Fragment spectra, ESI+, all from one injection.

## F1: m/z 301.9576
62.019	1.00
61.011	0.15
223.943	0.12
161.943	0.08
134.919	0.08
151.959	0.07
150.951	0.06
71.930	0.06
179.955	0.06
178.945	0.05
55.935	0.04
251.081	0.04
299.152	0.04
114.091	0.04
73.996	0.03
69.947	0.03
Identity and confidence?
Reads as inorganic or metal-containing ion. Observed at 93 s.

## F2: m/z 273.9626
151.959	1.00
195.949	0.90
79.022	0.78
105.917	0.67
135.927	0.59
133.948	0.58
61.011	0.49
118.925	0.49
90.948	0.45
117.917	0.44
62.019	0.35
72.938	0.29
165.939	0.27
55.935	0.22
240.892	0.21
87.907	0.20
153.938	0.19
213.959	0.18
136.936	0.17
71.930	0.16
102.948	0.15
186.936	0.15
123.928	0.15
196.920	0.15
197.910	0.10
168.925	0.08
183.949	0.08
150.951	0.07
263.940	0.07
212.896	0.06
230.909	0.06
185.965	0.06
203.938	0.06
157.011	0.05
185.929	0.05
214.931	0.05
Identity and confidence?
Reads as inorganic or metal-containing ion. Observed at 92 s.

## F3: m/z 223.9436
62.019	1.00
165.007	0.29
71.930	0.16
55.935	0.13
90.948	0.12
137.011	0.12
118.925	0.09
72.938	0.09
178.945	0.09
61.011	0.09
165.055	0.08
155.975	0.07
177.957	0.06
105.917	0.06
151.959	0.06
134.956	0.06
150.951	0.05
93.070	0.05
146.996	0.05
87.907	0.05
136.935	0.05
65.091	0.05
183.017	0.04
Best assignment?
Reads as inorganic or metal-containing ion. Observed at 93 s.

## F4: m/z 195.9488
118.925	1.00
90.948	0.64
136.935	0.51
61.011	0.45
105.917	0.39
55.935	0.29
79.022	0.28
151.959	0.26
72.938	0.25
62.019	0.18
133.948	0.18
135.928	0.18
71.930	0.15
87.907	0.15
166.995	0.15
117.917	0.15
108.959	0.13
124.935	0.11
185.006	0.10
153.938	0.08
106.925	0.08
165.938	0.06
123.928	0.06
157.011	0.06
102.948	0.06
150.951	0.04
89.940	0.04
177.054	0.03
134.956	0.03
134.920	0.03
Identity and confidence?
Reads as inorganic or metal-containing ion. Observed at 94 s.

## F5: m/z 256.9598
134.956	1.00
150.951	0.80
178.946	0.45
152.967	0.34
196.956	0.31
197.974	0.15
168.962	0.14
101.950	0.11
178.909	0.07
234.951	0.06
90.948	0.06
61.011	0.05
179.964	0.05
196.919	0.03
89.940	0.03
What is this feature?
Reads as inorganic or metal-containing ion. Observed at 94 s.

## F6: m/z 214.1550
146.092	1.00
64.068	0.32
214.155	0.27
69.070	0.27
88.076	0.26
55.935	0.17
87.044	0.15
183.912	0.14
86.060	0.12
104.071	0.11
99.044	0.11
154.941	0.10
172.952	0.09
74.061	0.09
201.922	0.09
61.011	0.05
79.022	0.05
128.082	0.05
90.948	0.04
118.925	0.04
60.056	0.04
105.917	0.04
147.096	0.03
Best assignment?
Small ions: 146.092 C5H12N3O2+, 104.071 C4H10NO2+, 99.044 C5H7O2+, 88.076 C4H10NO+, 87.044 C4H7O2+, 86.060 C4H8NO+, 74.061 C3H8NO+, 69.070 C5H9+. No confident formula. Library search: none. Observed at 93 s.

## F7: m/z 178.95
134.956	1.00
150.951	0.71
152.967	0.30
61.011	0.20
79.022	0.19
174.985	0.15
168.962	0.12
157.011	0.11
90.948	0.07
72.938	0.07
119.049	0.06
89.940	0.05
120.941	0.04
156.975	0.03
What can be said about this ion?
Reads as inorganic or metal-containing ion. Observed at 93 s.

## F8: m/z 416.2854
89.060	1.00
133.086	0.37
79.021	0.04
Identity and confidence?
Small ions: 89.060 C4H9O2+. Often a marker: 89.060 (polyethylene glycol unit); isomers are possible. No confident formula. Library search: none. Observed at 92 s.

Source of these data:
Organism: Euphorbiaceae
Mass spectrometer: Q-Exactive Plus
Preparation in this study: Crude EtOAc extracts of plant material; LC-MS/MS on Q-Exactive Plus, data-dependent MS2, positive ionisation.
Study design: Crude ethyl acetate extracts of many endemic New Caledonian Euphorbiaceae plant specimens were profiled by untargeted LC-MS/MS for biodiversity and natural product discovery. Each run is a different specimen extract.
Run details: setting: New Caledonia; material: plant crude extract; extract: ethyl acetate; method: Q-Exactive Plus, ddMS2, positive mode
Project: New Caledonian Euphorbiaceae part2
